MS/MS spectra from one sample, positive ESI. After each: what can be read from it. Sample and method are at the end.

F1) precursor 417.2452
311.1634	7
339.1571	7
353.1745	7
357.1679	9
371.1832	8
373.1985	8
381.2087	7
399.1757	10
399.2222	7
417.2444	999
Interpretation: Ion formula C19H38NaO8+; adduct and structure open. A better scan would help confirm this. RT 7.1 min.

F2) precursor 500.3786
59.0487	761 (C3H7O+)
115.0745	90 (C6H11O2+)
117.0904	999 (C6H13O2+)
175.1320	264 (C9H19O3+)
233.1738	88 (C12H25O4+)
482.2151	64
482.3221	47
Interpretation: Likely PPG (8), CC(O)COC(C)COC(C)COC(C)COC(C)COC(C)COC(C)COC(C)CO (C24H50O9, [M+NH4]+). RT 7.2 min.
Candidates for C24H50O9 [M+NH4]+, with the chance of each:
  PPG (8), CC(O)COC(C)COC(C)COC(C)COC(C)COC(C)COC(C)COC(C)CO: 71%
  CC(O)COC(C)COC(C)COC(C)COCC(C)OCC(C)OCC(C)OCC(C)O: 6%
  not listed: 23%

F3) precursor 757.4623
135.0806	50 (C9H11O+)
137.0584	35 (C8H9O2+)
160.9806	35
184.0722	36
200.9232	45
270.7392	36
376.7701	37
679.4230	104
697.4387	446 (C40H61N2O8+)
757.4611	999 (C42H65N2O10+ (precursor))
Interpretation: Tentative composition C42H65N2O10+. A better scan would help confirm this. RT 7.2 min.

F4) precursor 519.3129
127.0361	20 (C4H8NaO3+)
145.0462	17 (C4H10NaO4+)
149.0933	7
189.0882	8
277.1030	8
447.2912	224 (C21H44NaO8+)
448.2963	8
475.1902	9
501.2018	11
519.3126	999 (C24H48NaO10+ (precursor))
Interpretation: C24H48NaO10+; most likely C24H48O10 as [M+Na]+. No structure assigned. RT 7.2 min.
Candidates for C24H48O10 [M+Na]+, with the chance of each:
  CCCCCCCOCCOCCOCCOCCOCCOCCOCCOCCC(=O)O: 49%
  not listed: 51%

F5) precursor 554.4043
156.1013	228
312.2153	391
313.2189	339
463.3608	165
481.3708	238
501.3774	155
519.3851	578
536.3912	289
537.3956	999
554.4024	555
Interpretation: C31H56NO7+; most likely C31H55NO7 as [M+H]+. No structure assigned. RT 7.2 min.

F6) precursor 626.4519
150.1275	25 (C10H16N+)
257.1888	13 (C18H25O+)
272.2010	12
275.2018	10
290.2113	17 (C18H28NO2+)
318.2061	11 (C19H28NO3+)
590.4252	10
608.4401	270 (C37H58N3O4+)
609.4395	31
626.4503	999 (C37H60N3O5+ (precursor))
Interpretation: Tentative composition C37H60N3O5+. RT 7.2 min.

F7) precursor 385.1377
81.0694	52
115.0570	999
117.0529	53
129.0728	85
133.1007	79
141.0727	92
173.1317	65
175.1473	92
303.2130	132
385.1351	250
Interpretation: By mass alone: 173.1317 C13H17+, 133.1007 C10H13+, 81.0694 C6H9+. RT 7.3 min.

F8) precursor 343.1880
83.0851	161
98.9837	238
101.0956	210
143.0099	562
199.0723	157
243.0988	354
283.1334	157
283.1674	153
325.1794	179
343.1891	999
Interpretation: Ranked ion formulas (unconfirmed): C14H32O7P+ (score 0.69, explains 56%); C19H28NaO4+ (score 0.12, explains 65%). Top candidate: [M+H]+ of C14H31O7P. If C14H32O7P+: fragment formulas: 243.0988 C8H20O6P+, 199.0723 C6H16O5P+, 143.0099 C2H8O5P+, 101.0956 C6H13O+, 98.9837 H4O4P+, 83.0851 C6H11+. RT 7.3 min.

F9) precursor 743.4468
156.1007	18 (C8H14NO2+)
184.0735	16
212.1640	49 (C12H22NO2+)
238.1429	16 (C13H20NO3+)
689.4074	25
707.4220	78 (C41H59N2O8+)
708.4300	42 (C41H60N2O8+•)
725.4355	230 (C41H61N2O9+)
726.4376	124
743.4460	999 (C41H63N2O10+ (precursor))
Interpretation: Tentative composition C41H63N2O10+. RT 7.3 min.

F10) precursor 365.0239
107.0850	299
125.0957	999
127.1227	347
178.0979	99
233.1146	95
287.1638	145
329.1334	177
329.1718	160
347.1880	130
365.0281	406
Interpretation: By mass alone: 127.1227 C7H15N2+, 125.0957 C8H13O+, 107.0850 C8H11+. RT 7.3 min.

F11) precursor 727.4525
82.0646	26 (C5H8N+)
184.0723	18
206.1531	17 (C13H20NO+)
438.2607	16
673.4047	15 (C37H57N2O9+)
691.4282	39 (C41H59N2O7+)
692.4158	16
709.4401	211 (C41H61N2O8+)
710.4426	98
727.4508	999 (C41H63N2O9+ (precursor))
Interpretation: C41H63N2O9+; most likely C41H62N2O9 as [M+H]+. No structure assigned. RT 7.3 min.

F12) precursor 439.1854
243.1128	70 (C14H15N2O2+)
323.1380	228 (C19H19N2O3+)
337.1539	73 (C20H21N2O3+)
361.1533	172 (C22H21N2O3+)
365.1482	999 (C21H21N2O4+)
379.1607	64
389.1482	70 (C23H21N2O4+)
397.1746	288 (C22H25N2O5+)
407.1593	69 (C23H23N2O5+)
421.1689	94
Interpretation: C24H27N2O6+; most likely C24H26N2O6 as [M+H]+. No structure assigned. RT 7.4 min.

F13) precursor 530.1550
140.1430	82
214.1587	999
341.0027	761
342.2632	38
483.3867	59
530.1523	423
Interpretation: By mass alone: 140.1430 C9H18N+. Ranked ion formulas (unconfirmed): C28H24N3O8+ (score 0.26, explains 74%). RT 7.4 min.

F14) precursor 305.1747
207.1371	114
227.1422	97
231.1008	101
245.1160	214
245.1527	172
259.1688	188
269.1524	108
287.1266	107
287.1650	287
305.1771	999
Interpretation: Precursor loses 2 H2O to 269.1524, CH2O2 to 259.1688, C2H4O2 to 245.1527. RT 7.4 min.

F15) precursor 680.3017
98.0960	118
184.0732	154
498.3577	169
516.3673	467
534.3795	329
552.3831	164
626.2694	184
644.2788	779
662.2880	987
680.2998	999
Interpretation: Precursor loses H2O to 662.2880, 2 H2O to 644.2788, 3 H2O to 626.2694. By mass alone: 98.0960 C6H12N+. RT 7.5 min.

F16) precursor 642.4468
150.1271	156 (C10H16N+)
164.1429	368 (C11H18N+)
166.1221	645 (C10H16NO+)
168.1377	162 (C10H18NO+)
272.1998	322 (C18H26NO+)
290.2104	330 (C18H28NO2+)
606.4244	336 (C37H56N3O4+)
624.4348	999 (C37H58N3O5+)
625.4379	273
642.4455	767 (C37H60N3O6+ (precursor))
Interpretation: C37H60N3O6+; most likely C37H59N3O6 as [M+H]+. No structure assigned. RT 7.6 min.

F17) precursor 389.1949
311.1634	61 (C20H23O3+)
325.1789	49 (C21H25O3+)
329.1372	47 (C19H21O5+)
329.1742	75 (C20H25O4+)
343.1895	54 (C21H27O4+)
353.1737	68 (C22H25O4+)
357.1685	53 (C21H25O5+)
371.1830	118 (C22H27O5+)
371.2204	66
389.1929	999 (C22H29O6+ (precursor))
Interpretation: Tentative composition C22H29O6+. RT 7.6 min.

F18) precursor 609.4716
81.0692	517 (C6H9+)
95.0849	749 (C7H11+)
109.1004	527 (C8H13+)
121.1006	999 (C9H13+)
131.0849	451 (C10H11+)
133.1005	435 (C10H13+)
135.1162	785 (C10H15+)
147.1162	475 (C11H15+)
149.1320	555 (C11H17+)
519.4172	528 (C36H55O2+)
Interpretation: Tentative composition C36H65O7+. RT 7.7 min.

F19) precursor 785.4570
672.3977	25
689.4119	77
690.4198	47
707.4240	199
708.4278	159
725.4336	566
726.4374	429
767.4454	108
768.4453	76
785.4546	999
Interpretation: Precursor loses H2O to 767.4454, C2H4O2 to 725.4336. RT 7.7 min.

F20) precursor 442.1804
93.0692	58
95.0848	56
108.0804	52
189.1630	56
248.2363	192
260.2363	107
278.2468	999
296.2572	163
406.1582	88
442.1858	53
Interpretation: By mass alone: 108.0804 C7H10N+, 95.0848 C7H11+, 93.0692 C7H9+. RT 7.7 min.

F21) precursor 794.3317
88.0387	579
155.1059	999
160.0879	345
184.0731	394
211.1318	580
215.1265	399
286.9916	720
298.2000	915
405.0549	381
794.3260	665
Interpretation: By mass alone: 155.1059 C9H15O2+, 88.0387 C3H6NO2+. RT 7.7 min.

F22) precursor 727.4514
104.1068	7 (C5H14NO+)
156.1014	7 (C8H14NO2+)
184.0735	12
399.0685	7 (C20H15O9+)
402.1842	8
501.3291	11 (C29H45N2O5+)
691.4262	26
709.4378	142 (C41H61N2O8+)
710.4440	52
727.4496	999 (C41H63N2O9+ (precursor))
Interpretation: C41H63N2O9+; most likely C41H62N2O9 as [M+H]+. No structure assigned. RT 7.8 min.

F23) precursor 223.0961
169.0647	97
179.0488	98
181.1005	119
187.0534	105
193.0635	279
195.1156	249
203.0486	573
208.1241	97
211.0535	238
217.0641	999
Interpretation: Ion formula C12H15O4+; adduct and structure open. A better scan would help confirm this. RT 7.8 min.

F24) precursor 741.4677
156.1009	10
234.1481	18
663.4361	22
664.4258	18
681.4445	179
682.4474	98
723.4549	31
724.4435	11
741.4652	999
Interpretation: Precursor loses H2O to 723.4549, C2H4O2 to 681.4445. By mass alone: 156.1009 C8H14NO2+. RT 7.8 min.

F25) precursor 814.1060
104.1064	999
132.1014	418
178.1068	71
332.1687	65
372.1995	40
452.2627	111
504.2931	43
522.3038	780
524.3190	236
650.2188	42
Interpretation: By mass alone: 132.1014 C6H14NO2+, 104.1064 C5H14NO+. Commonly read as 104.1064 (choline), though other structures fit. RT 7.9 min.

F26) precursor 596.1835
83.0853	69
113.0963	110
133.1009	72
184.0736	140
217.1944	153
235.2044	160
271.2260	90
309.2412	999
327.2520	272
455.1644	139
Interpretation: Precursor loses C2H8NO4P to 455.1644. By mass alone: 133.1009 C10H13+, 83.0853 C6H11+. RT 7.9 min.

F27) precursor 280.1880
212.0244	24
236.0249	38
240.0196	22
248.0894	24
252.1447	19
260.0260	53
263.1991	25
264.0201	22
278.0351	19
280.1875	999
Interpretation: Ion formula C14H27NNaO3+; adduct and structure open. This ion alone may not settle the call. RT 8.0 min.

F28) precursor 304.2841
74.0596	13 (C3H8NO+)
118.0857	9 (C5H12NO2+)
122.0807	44 (C4H12NO3+)
256.2628	123 (C16H34NO+)
257.2662	21
286.2733	13 (C17H36NO2+)
304.2837	999 (C17H38NO3+ (precursor))
Interpretation: [M+H]+ of C17H37NO3; a weak lead is N,N-bis(2-hydroxyethyl)tridecan-1-amine oxide, CCCCCCCCCCCCC[N+]([O-])(CCO)CCO or something close to it. Likely class: Organonitrogen compounds. RT 8.0 min.
Candidates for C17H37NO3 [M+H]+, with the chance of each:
  N,N-bis(2-hydroxyethyl)tridecan-1-amine oxide, CCCCCCCCCCCCC[N+]([O-])(CCO)CCO: 69%
  not listed: 31%

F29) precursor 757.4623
184.0724	34
661.4078	33 (C41H57O7+)
679.4294	104 (C40H59N2O7+)
680.4308	64
697.4390	343 (C40H61N2O8+)
698.4421	226
721.4271	21
739.4485	114 (C42H63N2O9+)
740.4542	71
757.4603	999 (C42H65N2O10+ (precursor))
Interpretation: Tentative composition C42H65N2O10+. A better scan would help confirm this. RT 8.1 min.

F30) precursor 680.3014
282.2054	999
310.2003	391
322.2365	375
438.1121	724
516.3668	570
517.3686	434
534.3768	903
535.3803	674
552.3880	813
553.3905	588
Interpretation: Unassigned. RT 8.1 min.

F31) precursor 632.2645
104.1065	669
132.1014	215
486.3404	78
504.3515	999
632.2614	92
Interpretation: By mass alone: 132.1014 C6H14NO2+, 104.1065 C5H14NO+. Commonly read as 104.1065 (choline), though other structures fit. RT 8.2 min.

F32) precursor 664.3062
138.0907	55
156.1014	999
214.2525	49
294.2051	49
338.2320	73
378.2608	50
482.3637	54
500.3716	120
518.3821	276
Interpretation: By mass alone: 156.1014 C8H14NO2+, 138.0907 C8H12NO+. RT 8.2 min.

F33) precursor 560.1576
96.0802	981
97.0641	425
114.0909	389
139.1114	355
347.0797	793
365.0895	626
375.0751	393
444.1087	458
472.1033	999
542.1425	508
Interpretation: By mass alone: 139.1114 C9H15O+, 114.0909 C6H12NO+, 97.0641 C6H9O+, 96.0802 C6H10N+. RT 8.3 min.

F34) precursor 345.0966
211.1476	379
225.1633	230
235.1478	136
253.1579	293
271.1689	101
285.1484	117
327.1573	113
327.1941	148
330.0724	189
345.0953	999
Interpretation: C18H17O7+; most likely C18H16O7 as [M+H]+. No structure assigned. RT 8.4 min.

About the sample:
Source given for the study: environmental samples
Acquired on: LTQ Orbitrap Elite
Run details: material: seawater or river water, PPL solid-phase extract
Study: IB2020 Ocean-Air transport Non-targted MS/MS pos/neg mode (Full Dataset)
